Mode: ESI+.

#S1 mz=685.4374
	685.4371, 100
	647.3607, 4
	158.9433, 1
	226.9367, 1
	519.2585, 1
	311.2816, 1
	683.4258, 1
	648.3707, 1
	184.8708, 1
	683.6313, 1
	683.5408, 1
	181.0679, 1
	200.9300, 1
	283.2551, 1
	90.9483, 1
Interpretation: Best ion formula, uncertain: C42H63NaO4P+. This ion alone may not settle the call. Elutes at 462 s.

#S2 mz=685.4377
	685.4360, 100 "precursor"
	311.2828, 2
	355.0614, 2
	297.2687, 1
	223.0487, 1 "C9H13NaO3P+"
	421.1313, 1
	205.0653, 1 "C15H9O+"
	284.9984, 1
	519.2534, 1
	299.0591, 1
	184.8719, 1
	194.9840, 1
	312.2808, 1 "C23H36+•"
Interpretation: Tentatively Tris(2,4-di-tert-butylphenyl)phosphate, CC(C)(C)c1ccc(OP(=O)(Oc2ccc(C(C)(C)C)cc2C(C)(C)C)Oc2ccc(C(C)(C)C)cc2C(C)(C)C)c(C(C)(C)C)c1 (C42H63O4P, [M+Na]+). Likely class: Organic phosphoric acids and derivatives. This ion alone may not settle the call. Estimated probability 0.61. Elutes at 413 s.

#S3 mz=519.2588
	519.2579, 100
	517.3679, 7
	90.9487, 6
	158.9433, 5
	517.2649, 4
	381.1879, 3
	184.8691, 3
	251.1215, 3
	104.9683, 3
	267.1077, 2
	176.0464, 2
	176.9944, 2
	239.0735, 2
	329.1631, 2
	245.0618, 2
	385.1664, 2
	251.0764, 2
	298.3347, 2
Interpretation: Best ion formula, uncertain: C27H34F3N4O3+. This scan alone may not settle the call. Elutes at 490 s.

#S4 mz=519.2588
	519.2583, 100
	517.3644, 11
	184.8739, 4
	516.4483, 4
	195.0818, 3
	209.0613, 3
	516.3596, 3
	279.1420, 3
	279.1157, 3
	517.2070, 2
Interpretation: Best ion formula, uncertain: C27H34F3N4O3+. Elutes at 451 s.

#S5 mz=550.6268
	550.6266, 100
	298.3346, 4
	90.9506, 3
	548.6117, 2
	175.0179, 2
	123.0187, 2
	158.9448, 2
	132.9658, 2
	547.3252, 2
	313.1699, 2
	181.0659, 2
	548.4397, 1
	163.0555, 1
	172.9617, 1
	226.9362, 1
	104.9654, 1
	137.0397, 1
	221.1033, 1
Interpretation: Likely inorganic or metal-containing ion. This scan alone may not settle the call. Estimated probability 0.78. Elutes at 520 s.

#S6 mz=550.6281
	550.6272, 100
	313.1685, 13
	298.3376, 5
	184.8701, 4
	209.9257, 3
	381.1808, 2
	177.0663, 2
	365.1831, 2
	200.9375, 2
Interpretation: Likely inorganic or metal-containing ion. This scan alone may not settle the call. Estimated probability 0.58. Elutes at 444 s.

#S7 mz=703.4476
	495.2642, 100
	551.3256, 94 "C32H49NaO4P+"
	607.3909, 80 "C38H56O4P+"
	663.4530, 65
	226.9373, 28
	439.1997, 22 "C24H33NaO4P+"
	158.9437, 12
	172.9610, 9 "C3H3NaO5P+"
	701.4187, 9
	362.9196, 8
	496.2674, 8
	608.3921, 6
	240.9491, 6
	90.9505, 6
	700.5796, 5
	701.5944, 5
	200.9386, 5
	123.0189, 5
Interpretation: Best ion formula, uncertain: C42H65NaO5P+. Estimated probability 0.87. Elutes at 511 s.

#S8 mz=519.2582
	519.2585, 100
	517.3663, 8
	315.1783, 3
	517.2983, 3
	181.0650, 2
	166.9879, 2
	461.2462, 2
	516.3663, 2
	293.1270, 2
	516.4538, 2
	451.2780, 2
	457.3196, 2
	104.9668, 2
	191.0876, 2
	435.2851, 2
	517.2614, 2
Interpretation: Best ion formula, uncertain: C27H34F3N4O3+. This scan alone may not settle the call. Elutes at 530 s.

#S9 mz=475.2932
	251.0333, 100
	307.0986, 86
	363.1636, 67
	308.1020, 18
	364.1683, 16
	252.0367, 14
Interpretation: Best ion formula, uncertain: C26H35N8O+. This ion alone may not settle the call. Some main peaks are unassigned, so the spectrum may be mixed. Elutes at 340 s.

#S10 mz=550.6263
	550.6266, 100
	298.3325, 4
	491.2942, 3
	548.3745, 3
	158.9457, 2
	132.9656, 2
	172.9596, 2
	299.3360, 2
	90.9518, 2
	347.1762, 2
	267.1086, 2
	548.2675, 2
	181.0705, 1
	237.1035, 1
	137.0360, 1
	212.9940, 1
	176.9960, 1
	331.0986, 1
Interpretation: Likely inorganic or metal-containing ion. This scan alone may not settle the call. Estimated probability 0.78. Elutes at 482 s.

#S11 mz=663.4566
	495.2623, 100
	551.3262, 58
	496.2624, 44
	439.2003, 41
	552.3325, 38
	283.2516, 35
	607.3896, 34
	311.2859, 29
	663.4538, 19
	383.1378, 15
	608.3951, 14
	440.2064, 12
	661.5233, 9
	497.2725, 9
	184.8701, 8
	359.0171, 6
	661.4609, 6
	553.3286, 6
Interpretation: The ion is C42H64O4P+. This scan alone may not settle the call. Elutes at 415 s.

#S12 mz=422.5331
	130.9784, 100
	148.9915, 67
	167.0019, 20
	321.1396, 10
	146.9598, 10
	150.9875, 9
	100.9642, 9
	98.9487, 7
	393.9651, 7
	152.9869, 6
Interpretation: Likely inorganic or metal-containing ion. Estimated probability 0.80. Elutes at 314 s.

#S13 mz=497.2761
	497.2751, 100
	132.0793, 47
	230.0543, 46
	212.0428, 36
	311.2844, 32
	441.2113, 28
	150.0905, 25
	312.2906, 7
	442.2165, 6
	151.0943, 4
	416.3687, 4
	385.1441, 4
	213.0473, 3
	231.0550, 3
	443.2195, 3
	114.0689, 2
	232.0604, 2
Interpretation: Best ion formula, uncertain: C26H34N8NaO+. This scan alone may not settle the call. Elutes at 342 s.

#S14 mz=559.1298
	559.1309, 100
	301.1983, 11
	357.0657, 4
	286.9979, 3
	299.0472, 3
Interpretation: Best ion formula, uncertain: C26H25ClN6NaO3S+. This scan alone may not settle the call. Elutes at 372 s.

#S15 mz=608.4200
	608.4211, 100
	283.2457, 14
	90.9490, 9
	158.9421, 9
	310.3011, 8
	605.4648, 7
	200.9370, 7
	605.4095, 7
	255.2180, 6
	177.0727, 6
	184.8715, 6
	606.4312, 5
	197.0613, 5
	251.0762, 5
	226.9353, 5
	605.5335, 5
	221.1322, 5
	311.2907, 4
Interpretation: Best ion formula, uncertain: C31H64NO6P2+. This scan alone may not settle the call. Elutes at 477 s.

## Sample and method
Organism listed for the study: Skin microbe isolates
Instrument: impact HD
Extract: SPE HLB, 100% MeOH elution
Setting: human skin isolate
Medium: TSB
Material: culture extract of skin isolate
Title: Human Skin Microbiome Isolates
Accession: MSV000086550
